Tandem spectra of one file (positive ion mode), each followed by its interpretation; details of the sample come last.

dict(title="S1", pepmass=130.0501, peakList=[(69.0705, 43), (82.0656, 68), (84.0448, 999, "C4H6NO+"), (84.0812, 84), (85.0482, 49), (86.0968, 730), (97.0079, 64), (128.0426, 37), (128.0706, 57), (130.0499, 155, "C5H8NO3+ precursor")])
-> Likely Pyroglutamic acid, O=C1CCC(C(=O)O)N1 or a close isomer (C5H7NO3, [M+H]+). tR 2.1 min.
Ranked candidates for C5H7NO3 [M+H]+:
  Pyroglutamic acid, O=C1CCC(C(=O)O)N1 (0.39)
  4-hydroxy-2,3-dihydro-1H-pyrrole-2-carboxylic acid, O=C(O)C1CC(O)=CN1 (0.03)
  other (0.58)

dict(title="S2", pepmass=319.2629, charge="1+", peakList=[(67.0548, 443, "C5H7+"), (79.0547, 395, "C6H7+"), (81.0703, 626, "C6H9+"), (91.0546, 300, "C7H7+"), (93.0702, 530, "C7H9+"), (95.0858, 555, "C7H11+"), (119.0855, 368, "C9H11+"), (121.1013, 428, "C9H13+"), (133.1012, 301, "C10H13+"), (319.2623, 999, "C21H35O2+ precursor")])
-> Tentatively the lipid FA 20:3;O methyl ester (C21H36O3, [M+H-H2O]+). tR 2.3 min.

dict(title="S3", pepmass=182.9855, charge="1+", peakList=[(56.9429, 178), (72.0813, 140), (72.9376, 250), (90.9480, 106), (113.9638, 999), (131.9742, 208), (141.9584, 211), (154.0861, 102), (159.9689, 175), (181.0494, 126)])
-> Likely iron adduct ion: FeC5H7N2O2+. tR 2.4 min.

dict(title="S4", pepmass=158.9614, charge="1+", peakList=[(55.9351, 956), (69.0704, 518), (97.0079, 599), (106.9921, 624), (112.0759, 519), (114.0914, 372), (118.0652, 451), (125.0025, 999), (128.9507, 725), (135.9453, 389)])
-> Likely iron adduct ion: FeC3H5NO3+. tR 2.3 min.

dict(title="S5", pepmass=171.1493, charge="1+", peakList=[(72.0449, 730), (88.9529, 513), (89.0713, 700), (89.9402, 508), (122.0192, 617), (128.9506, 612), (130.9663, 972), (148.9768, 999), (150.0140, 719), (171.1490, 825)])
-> The ion is C9H19N2O+. Some main peaks are unassigned, so the spectrum may be mixed. tR 2.1 min.

dict(title="S6", pepmass=295.2630, charge="1+", peakList=[(55.0549, 620, "C4H7+"), (67.0548, 777, "C5H7+"), (69.0704, 799, "C5H9+"), (81.0703, 999, "C6H9+"), (83.0860, 569, "C6H11+"), (95.0859, 944, "C7H11+"), (97.1016, 430, "C7H13+"), (109.1013, 413, "C8H13+"), (245.2254, 439), (263.2361, 447)])
-> Tentatively the lipid FA 18:1;O methyl ester (C19H36O3, [M+H-H2O]+). tR 2.1 min.

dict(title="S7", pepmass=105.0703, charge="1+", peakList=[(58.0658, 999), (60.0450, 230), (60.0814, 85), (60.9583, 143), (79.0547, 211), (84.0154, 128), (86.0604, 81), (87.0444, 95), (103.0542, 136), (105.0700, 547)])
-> Low-mass fragments fit 103.0542 C8H7+, 79.0547 C6H7+. tR 2.2 min.

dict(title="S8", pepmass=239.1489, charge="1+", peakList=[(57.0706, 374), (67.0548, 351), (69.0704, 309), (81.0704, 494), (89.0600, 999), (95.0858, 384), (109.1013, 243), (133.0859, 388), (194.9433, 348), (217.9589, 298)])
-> Low-mass fragments fit 133.0859 C6H13O3+, 89.0600 C4H9O2+, 69.0704 C5H9+, 67.0548 C5H7+, 57.0706 C4H9+. Commonly read as 133.0859 (polyethylene glycol unit), 89.0600 (polyethylene glycol unit), though other structures fit. tR 2.1 min.

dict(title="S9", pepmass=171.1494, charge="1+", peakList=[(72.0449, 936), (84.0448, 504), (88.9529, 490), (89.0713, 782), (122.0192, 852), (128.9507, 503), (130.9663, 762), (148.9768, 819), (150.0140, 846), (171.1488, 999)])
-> Tentatively 3-Cyclohexyl-1,1-dimethylurea, CN(C)C(=O)NC1CCCCC1 or a related isomer (C9H18N2O, [M+H]+). tR 2.3 min.

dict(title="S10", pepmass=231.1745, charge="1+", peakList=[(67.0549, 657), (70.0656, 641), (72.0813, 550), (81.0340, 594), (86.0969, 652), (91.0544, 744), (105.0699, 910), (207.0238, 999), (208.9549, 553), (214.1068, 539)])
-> Low-mass fragments fit 105.0699 C8H9+, 91.0544 C7H7+, 81.0340 C5H5O+, 67.0549 C5H7+. Commonly read as 91.0544 (benzyl or tropylium), though other structures fit. tR 2.1 min.

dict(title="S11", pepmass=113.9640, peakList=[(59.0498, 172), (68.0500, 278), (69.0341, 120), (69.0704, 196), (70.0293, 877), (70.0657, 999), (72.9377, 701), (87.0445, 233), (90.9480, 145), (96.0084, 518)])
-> Likely iron adduct ion: FeC2H4NO+. A better scan would help confirm this. tR 2.1 min.

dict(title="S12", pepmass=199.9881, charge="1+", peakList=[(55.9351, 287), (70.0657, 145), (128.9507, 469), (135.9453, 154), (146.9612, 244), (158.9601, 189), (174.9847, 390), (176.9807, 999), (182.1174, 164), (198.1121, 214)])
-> Likely inorganic or metal-containing ion. A better scan would help confirm this. tR 2.1 min.

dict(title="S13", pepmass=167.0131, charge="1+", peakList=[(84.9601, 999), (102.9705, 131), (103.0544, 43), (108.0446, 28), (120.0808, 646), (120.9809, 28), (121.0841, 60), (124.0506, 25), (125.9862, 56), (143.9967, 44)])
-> Likely calcium adduct ion: CaC5H7N2O2+. tR 2.4 min.

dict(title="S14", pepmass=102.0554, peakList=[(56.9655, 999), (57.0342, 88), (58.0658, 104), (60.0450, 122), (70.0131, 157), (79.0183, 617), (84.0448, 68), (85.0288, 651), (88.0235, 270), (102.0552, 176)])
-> Best ion formula, uncertain: C4H8NO2+. Some main peaks are unassigned, so the spectrum may be mixed. tR 2.1 min.

dict(title="S15", pepmass=204.0870, charge="1+", peakList=[(57.0705, 720, "C4H9+"), (58.0739, 58), (60.0450, 564, "C2H6NO+"), (72.0813, 999, "C4H10N+"), (73.0846, 81), (84.0447, 51, "C4H6NO+"), (118.0863, 612, "C5H12NO2+"), (119.0905, 51), (126.0548, 49, "C6H8NO2+"), (204.0858, 78, "C8H14NO5+ precursor")])
-> The ion is C8H14NO5+. A better scan would help confirm this. tR 2.4 min.
Ranked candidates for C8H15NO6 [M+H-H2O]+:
  N-Acetyl-glucopyranosylamine, CC(=O)NC1OC(CO)C(O)C(O)C1O (0.08)
  N-acetylglucosamine, CC(=O)NC1C(O)OC(CO)C(O)C1O (0.03)
  other (0.89)

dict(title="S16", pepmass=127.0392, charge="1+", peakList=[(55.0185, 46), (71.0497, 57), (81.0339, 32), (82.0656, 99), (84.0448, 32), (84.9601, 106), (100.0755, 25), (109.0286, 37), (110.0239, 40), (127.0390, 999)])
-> Best ion formula, uncertain: C6H7O3+. tR 2.2 min.

dict(title="S17", pepmass=319.2637, charge="1+", peakList=[(67.0547, 724, "C5H7+"), (79.0547, 405, "C6H7+"), (81.0703, 663, "C6H9+"), (93.0701, 569, "C7H9+"), (95.0858, 505, "C7H11+"), (105.0702, 429, "C8H9+"), (107.0856, 377, "C8H11+"), (119.0855, 298, "C9H11+"), (121.1011, 473, "C9H13+"), (319.2622, 999, "C21H35O2+ precursor")])
-> Tentatively the lipid FA 20:3;O methyl ester (C21H36O3, [M+H-H2O]+). tR 2.5 min.

dict(title="S18", pepmass=246.1335, charge="1+", peakList=[(81.0703, 295, "C6H9+"), (84.0811, 322, "C5H10N+"), (93.0703, 309, "C7H9+"), (113.0347, 999), (124.0869, 757), (142.0321, 330), (201.0077, 296), (228.1226, 385, "C11H18NO4+"), (230.1387, 286), (246.1330, 944, "C11H20NO5+ precursor")])
-> The ion is C11H20NO5+. This ion alone may not settle the call. tR 2.1 min.

dict(title="S19", pepmass=265.1046, charge="1+", peakList=[(55.0550, 347, "C4H7+"), (67.0548, 609, "C5H7+"), (69.0704, 494, "C5H9+"), (81.0704, 869, "C6H9+"), (93.0700, 474, "C7H9+"), (95.0858, 671, "C7H11+"), (109.1014, 374, "C8H13+"), (121.1010, 286, "C9H13+"), (263.2363, 348), (265.1042, 999, "C12H18NaO5+ precursor")])
-> Best ion formula, uncertain: C12H18NaO5+. A better scan would help confirm this. tR 2.3 min.

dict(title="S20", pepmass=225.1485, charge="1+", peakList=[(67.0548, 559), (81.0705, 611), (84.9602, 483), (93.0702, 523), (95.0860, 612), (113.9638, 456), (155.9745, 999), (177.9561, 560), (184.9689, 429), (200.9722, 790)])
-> Best ion formula, uncertain: C13H21O3+. A better scan would help confirm this. tR 2.2 min.

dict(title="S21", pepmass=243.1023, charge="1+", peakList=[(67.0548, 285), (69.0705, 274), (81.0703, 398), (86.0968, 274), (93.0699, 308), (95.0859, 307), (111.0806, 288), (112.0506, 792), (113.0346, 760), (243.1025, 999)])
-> Low-mass fragments fit 112.0506 C4H6N3O+, 111.0806 C7H11O+, 95.0859 C7H11+, 93.0699 C7H9+, 86.0968 C5H12N+, 81.0703 C6H9+, 69.0705 C5H9+, 67.0548 C5H7+. Commonly read as 86.0968 (leucine or isoleucine immonium), though other structures fit. tR 2.3 min.

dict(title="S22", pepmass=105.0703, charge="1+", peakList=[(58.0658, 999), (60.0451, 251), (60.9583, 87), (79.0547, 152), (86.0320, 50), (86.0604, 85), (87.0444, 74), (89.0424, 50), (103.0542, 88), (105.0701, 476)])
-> Low-mass fragments fit 103.0542 C8H7+, 79.0547 C6H7+. tR 2.4 min.

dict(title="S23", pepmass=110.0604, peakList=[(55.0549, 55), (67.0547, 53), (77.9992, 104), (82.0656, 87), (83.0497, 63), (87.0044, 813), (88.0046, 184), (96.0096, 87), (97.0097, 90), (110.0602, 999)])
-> C6H8NO+; most likely C6H7NO as [M+H]+. No structure assigned. tR 2.1 min.

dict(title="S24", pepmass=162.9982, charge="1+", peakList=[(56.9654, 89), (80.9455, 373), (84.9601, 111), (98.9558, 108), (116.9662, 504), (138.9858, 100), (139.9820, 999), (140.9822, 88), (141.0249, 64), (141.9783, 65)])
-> Likely inorganic or metal-containing ion. tR 2.2 min.

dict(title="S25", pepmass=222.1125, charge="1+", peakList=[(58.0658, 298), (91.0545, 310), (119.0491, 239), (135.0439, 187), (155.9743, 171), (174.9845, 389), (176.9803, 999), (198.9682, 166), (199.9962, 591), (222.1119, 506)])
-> Best ion formula, uncertain: C12H16NO3+. A better scan would help confirm this. Some main peaks are unassigned, so the spectrum may be mixed. tR 2.1 min.

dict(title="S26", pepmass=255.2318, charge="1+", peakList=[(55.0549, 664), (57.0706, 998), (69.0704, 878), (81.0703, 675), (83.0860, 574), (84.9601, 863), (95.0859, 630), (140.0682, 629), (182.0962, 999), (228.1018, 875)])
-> Low-mass fragments fit 95.0859 C7H11+, 83.0860 C6H11+, 81.0703 C6H9+, 69.0704 C5H9+, 57.0706 C4H9+, 55.0549 C4H7+. tR 2.1 min.

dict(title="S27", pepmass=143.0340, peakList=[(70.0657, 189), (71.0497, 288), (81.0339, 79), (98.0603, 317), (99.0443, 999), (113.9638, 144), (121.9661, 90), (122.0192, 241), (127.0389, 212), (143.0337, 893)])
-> Precursor loses CO2 to 99.0443. Low-mass fragments fit 127.0389 C6H7O3+, 99.0443 C5H7O2+, 81.0339 C5H5O+, 71.0497 C4H7O+. tR 2.1 min.

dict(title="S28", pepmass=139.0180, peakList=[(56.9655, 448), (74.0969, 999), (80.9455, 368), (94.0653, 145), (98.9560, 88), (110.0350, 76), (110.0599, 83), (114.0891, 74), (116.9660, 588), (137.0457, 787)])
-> Likely inorganic or metal-containing ion. A better scan would help confirm this. tR 2.1 min.

dict(title="S29", pepmass=116.0709, peakList=[(55.0549, 105, "C4H7+"), (59.0498, 48, "C3H7O+"), (70.0657, 999, "C4H8N+"), (71.0689, 44), (72.0813, 886, "C4H10N+"), (87.0444, 62, "C4H7O2+"), (114.0550, 51), (114.0663, 101), (114.0914, 127), (116.0707, 209, "C5H10NO2+ precursor")])
-> [M+H]+ of C5H9NO2; best candidate, uncertain: Proline, O=C(O)C1CCCN1. Class: Carboxylic acids and derivatives. tR 2.1 min.
Ranked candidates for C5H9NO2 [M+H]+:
  Proline, O=C(O)C1CCCN1 (0.68)
  2-imino-3-methylbutanoic acid, CC(C)C(=N)C(=O)O (0.04)
  2-(prop-1-enylamino)acetic acid, CC=CNCC(=O)O (0.03)
  other (0.25)

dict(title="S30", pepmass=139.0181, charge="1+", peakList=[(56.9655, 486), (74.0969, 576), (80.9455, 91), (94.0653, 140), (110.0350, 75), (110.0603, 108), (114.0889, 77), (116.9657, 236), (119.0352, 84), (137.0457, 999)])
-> Likely inorganic or metal-containing ion. A better scan would help confirm this. tR 2.3 min.

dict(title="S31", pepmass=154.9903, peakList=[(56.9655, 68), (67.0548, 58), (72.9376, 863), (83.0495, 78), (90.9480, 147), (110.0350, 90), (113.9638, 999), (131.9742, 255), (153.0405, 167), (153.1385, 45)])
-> Likely iron adduct ion: FeC4H7N2O+. tR 2.1 min.

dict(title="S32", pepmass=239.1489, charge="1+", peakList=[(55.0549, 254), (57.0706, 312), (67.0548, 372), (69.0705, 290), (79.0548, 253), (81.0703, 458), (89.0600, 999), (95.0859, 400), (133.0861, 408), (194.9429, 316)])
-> Low-mass fragments fit 133.0861 C6H13O3+, 89.0600 C4H9O2+, 79.0548 C6H7+, 69.0705 C5H9+, 67.0548 C5H7+, 57.0706 C4H9+, 55.0549 C4H7+. Commonly read as 133.0861 (polyethylene glycol unit), 89.0600 (polyethylene glycol unit), though other structures fit. tR 2.3 min.

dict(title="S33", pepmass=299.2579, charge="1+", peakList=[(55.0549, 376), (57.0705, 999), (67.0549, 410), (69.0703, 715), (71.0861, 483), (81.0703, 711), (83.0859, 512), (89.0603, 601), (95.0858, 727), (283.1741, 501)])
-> Low-mass fragments fit 95.0858 C7H11+, 89.0603 C4H9O2+, 83.0859 C6H11+, 81.0703 C6H9+, 71.0861 C5H11+, 69.0703 C5H9+, 67.0549 C5H7+, 57.0705 C4H9+, 55.0549 C4H7+. Commonly read as 89.0603 (polyethylene glycol unit), though other structures fit. tR 2.2 min.

dict(title="S34", pepmass=160.0972, charge="1+", peakList=[(55.9351, 413), (69.0704, 999, "C5H9+"), (70.0657, 400, "C4H8N+"), (72.0813, 768, "C4H10N+"), (86.0969, 719, "C5H12N+"), (112.0759, 404, "C6H10NO+"), (112.1122, 411), (114.0914, 810, "C6H12NO+"), (118.0652, 626), (128.9508, 358)])
-> Best ion formula, uncertain: C7H14NO3+. tR 2.5 min.

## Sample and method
MS platform: Q Exactive Plus
Run type: blank
Method: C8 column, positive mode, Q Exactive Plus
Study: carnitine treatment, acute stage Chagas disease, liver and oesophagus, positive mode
